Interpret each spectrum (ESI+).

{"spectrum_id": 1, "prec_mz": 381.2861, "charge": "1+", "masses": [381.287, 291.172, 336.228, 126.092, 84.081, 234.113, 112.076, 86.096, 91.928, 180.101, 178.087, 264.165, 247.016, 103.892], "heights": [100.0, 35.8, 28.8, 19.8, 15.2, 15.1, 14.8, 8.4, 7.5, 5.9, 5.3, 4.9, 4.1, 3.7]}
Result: Ion C20H37N4O3+, likely [M+H]+ of C20H36N4O3; structure open. A better scan would help confirm this. Confidence 0.75. It comes off at 15.0 min.
Assigned peaks: 84.081 = C5H10N+; 86.096 = C5H12N+; 112.076 = C6H10NO+; 126.092 = C7H12NO+; 178.087 = C10H12NO2+; 180.101 = C10H14NO2+; 336.228 = C18H30N3O3+; 381.287 = C20H37N4O3+ precursor

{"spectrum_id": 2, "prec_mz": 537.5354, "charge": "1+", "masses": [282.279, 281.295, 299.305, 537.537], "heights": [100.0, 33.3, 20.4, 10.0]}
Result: [M+H]+ of C34H68N2O2; probably N-[2-(hexadecanoylamino)ethyl]hexadecanamide, CCCCCCCCCCCCCCCC(=O)NCCNC(=O)CCCCCCCCCCCCCCC or a near isomer. Likely class: Fatty Acyls. Confidence 0.73. It comes off at 15.0 min.
Chance of each structure for C34H68N2O2 [M+H]+: N-[2-(hexadecanoylamino)ethyl]hexadecanamide, CCCCCCCCCCCCCCCC(=O)NCCNC(=O)CCCCCCCCCCCCCCC: 73%; 2-hexyl-N-[2-(2-hexyldecanoylamino)ethyl]decanamide, CCCCCCCCC(CCCCCC)C(=O)NCCNC(=O)C(CCCCCC)CCCCCCCC: 4%; none of these: 23%
Assigned peaks: 281.295 = C18H37N2+; 282.279 = C18H36NO+; 299.305 = C18H39N2O+; 537.537 = C34H69N2O2+ precursor

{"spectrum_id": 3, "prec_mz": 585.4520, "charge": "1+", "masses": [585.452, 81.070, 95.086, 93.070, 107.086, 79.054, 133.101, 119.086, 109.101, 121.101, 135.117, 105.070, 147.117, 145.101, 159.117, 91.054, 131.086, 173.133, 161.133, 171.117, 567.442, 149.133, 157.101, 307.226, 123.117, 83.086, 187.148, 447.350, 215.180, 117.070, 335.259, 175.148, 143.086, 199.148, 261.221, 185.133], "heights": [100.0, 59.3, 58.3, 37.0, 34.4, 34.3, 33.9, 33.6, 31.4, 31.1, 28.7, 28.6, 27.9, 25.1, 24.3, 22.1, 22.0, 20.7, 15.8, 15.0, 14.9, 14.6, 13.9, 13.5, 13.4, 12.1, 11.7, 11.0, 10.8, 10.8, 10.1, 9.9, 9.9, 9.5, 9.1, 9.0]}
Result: Best ion formula, uncertain: C37H61O5+. It comes off at 15.1 min.
Assigned peaks: 79.054 = C6H7+; 81.070 = C6H9+; 83.086 = C6H11+; 91.054 = C7H7+; 93.070 = C7H9+; 95.086 = C7H11+; 105.070 = C8H9+; 107.086 = C8H11+; 109.101 = C8H13+; 117.070 = C9H9+; 119.086 = C9H11+; 121.101 = C9H13+; 123.117 = C9H15+; 131.086 = C10H11+; 133.101 = C10H13+; 135.117 = C10H15+; 143.086 = C11H11+; 145.101 = C11H13+; 147.117 = C11H15+; 149.133 = C11H17+; 157.101 = C12H13+; 159.117 = C12H15+; 161.133 = C12H17+; 171.117 = C13H15+; 173.133 = C13H17+; 175.148 = C13H19+; 185.133 = C14H17+; 187.148 = C14H19+; 199.148 = C15H19+; 215.180 = C16H23+; 261.221 = C18H29O+; 307.226 = C19H31O3+; 335.259 = C21H35O3+; 567.442 = C37H59O4+; 585.452 = C37H61O5+ precursor

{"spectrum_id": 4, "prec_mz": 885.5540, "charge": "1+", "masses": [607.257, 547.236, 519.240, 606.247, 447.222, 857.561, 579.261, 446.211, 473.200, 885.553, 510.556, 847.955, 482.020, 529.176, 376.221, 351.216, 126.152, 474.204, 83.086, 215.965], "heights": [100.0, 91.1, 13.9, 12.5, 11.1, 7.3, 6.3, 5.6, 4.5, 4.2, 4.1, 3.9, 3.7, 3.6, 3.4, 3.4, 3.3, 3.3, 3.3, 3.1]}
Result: [M+H]+ of C55H72N4O6; a weak lead is Pheophytin-b, C=Cc1c(C)c2cc3nc(c4c5[nH]c(cc6nc(cc1[nH]2)C(C=O)=C6CC)c(C)c5C(=O)C4C(=O)OC)C(CCC(=O)OCC=C(C)CCCC(C)CCCC(C)CCCC(C)C)C3C or something close to it. Likely class: Tetrapyrroles and derivatives. Confidence 0.65. It comes off at 15.2 min.
Chance of each structure for C55H72N4O6 [M+H]+: Pheophytin-b, C=Cc1c(C)c2cc3nc(c4c5[nH]c(cc6nc(cc1[nH]2)C(C=O)=C6CC)c(C)c5C(=O)C4C(=O)OC)C(CCC(=O)OCC=C(C)CCCC(C)CCCC(C)CCCC(C)C)C3C: 65%; none of these: 35%
Assigned peaks: 446.211 = C31H28NO2+; 447.222 = C22H31N4O6+; 519.240 = C32H31N4O3+; 547.236 = C33H31N4O4+; 579.261 = C34H35N4O5+; 606.247 = C35H34N4O6+•; 607.257 = C35H35N4O6+; 857.561 = C54H73N4O5+; 885.553 = C55H73N4O6+ precursor

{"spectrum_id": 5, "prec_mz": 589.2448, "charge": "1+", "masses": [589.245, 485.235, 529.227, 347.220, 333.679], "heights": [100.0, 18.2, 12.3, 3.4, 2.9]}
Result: Best ion formula, uncertain: C35H33N4O5+. Another ion of the same compound would help confirm this. It comes off at 15.2 min.

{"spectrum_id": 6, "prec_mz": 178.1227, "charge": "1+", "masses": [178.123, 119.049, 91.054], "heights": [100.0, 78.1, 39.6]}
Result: Composition C11H16NO+; not identified further. Confidence 1.00. It comes off at 15.3 min.
Chance of each structure for C11H16NO [M]+: trimethyl(phenacyl)azanium, C[N+](C)(C)CC(=O)c1ccccc1: 28%; (2-formylphenyl)methyl-trimethylazanium, C[N+](C)(C)Cc1ccccc1C=O: 18%; [(E)-2-(4-hydroxyphenyl)ethenyl]-trimethylazanium, C[N+](C)(C)C=Cc1ccc(O)cc1: 13%; trimethyl-(4-methylbenzoyl)azanium, Cc1ccc(C(=O)[N+](C)(C)C)cc1: 5%; none of these: 36%
Assigned peaks: 91.054 = C7H7+; 119.049 = C8H7O+; 178.123 = C11H16NO+ precursor

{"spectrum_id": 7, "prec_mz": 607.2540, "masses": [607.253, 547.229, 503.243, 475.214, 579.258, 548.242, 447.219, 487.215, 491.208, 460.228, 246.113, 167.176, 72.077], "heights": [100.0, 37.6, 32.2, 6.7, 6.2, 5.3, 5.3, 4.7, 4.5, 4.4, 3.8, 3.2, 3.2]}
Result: Best ion formula, uncertain: C35H35N4O6+. A better scan would help confirm this. It comes off at 15.3 min.

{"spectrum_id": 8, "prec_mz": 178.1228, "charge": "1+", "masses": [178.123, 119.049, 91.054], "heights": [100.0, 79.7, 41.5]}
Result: Composition C11H16NO+; not identified further. Confidence 1.00. It comes off at 15.4 min.
Chance of each structure for C11H16NO [M]+: trimethyl(phenacyl)azanium, C[N+](C)(C)CC(=O)c1ccccc1: 28%; (2-formylphenyl)methyl-trimethylazanium, C[N+](C)(C)Cc1ccccc1C=O: 18%; [(E)-2-(4-hydroxyphenyl)ethenyl]-trimethylazanium, C[N+](C)(C)C=Cc1ccc(O)cc1: 13%; trimethyl-(4-methylbenzoyl)azanium, Cc1ccc(C(=O)[N+](C)(C)C)cc1: 5%; none of these: 36%
Assigned peaks: 91.054 = C7H7+; 119.049 = C8H7O+; 178.123 = C11H16NO+ precursor

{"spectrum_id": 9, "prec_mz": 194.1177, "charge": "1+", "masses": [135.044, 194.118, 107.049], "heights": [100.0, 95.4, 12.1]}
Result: Composition C11H16NO2+; not identified further. Confidence 0.99. It comes off at 15.4 min.
Assigned peaks: 107.049 = C7H7O+; 135.044 = C8H7O2+; 194.118 = C11H16NO2+ precursor

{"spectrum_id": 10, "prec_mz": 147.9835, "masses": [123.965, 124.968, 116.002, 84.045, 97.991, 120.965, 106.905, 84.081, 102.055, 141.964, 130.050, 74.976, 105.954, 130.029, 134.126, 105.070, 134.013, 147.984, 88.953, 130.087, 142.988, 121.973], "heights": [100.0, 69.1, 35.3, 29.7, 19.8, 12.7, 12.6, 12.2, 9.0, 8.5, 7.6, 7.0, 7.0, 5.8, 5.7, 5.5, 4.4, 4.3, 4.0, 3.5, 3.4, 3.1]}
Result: Likely inorganic or metal-containing ion. A better scan would help confirm this. Confidence 0.78. It comes off at 15.5 min.

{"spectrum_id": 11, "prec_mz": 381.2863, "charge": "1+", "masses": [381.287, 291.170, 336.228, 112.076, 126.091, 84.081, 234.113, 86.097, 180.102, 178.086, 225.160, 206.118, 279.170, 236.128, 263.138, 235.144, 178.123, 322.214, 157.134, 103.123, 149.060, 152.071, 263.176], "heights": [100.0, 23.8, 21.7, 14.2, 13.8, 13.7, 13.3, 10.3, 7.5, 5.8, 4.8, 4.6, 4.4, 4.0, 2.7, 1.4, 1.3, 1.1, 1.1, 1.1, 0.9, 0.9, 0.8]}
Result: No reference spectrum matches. Tentative formulas, best first: C20H37N4O3+ (score 0.16, explains 79%). Precursor loses C2H7N to 336.228. Small ions: 126.091 C7H12NO+, 112.076 C6H10NO+, 86.097 C5H12N+, 84.081 C5H10N+. It comes off at 15.5 min.

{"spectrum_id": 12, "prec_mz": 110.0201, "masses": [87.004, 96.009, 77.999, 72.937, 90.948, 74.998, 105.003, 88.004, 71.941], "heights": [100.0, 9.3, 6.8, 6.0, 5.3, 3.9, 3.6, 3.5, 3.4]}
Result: Likely magnesium adduct ion: MgC2H4N3O+. Confidence 0.92. It comes off at 15.5 min.

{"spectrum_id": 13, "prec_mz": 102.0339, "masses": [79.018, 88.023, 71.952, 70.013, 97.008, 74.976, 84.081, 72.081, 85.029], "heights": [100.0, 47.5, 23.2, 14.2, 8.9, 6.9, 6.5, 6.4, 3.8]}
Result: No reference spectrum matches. Formula: undetermined. It comes off at 15.5 min.

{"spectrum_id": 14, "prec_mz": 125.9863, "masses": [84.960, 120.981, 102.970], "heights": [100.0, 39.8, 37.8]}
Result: Likely calcium adduct ion: CaC3H4NO2+. Confidence 0.65. It comes off at 15.5 min.

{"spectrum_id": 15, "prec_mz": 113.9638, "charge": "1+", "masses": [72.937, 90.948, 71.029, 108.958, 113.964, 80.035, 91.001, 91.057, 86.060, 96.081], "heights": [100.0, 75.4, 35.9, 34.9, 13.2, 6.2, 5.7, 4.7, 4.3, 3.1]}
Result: Likely iron adduct ion: FeC2H4NO+. Confidence 0.97. It comes off at 15.6 min.

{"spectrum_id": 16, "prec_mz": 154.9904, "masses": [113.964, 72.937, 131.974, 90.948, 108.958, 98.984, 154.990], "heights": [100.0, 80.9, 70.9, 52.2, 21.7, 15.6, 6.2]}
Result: Likely inorganic or metal-containing ion. Confidence 0.80. It comes off at 15.6 min.

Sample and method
Species: Solanum lycopersicum
Acquired on: Q Exactive
Study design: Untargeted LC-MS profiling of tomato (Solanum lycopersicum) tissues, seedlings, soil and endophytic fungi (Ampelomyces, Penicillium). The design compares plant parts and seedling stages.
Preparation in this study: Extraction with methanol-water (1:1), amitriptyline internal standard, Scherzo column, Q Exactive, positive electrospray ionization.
Material: Seedling
Extract: methanol-water (1:1)
Time: 1 days post planting
Method: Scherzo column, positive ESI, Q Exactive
Project: Tomato Endophyte Positive Mode
Keywords: Tomato, Endophyte
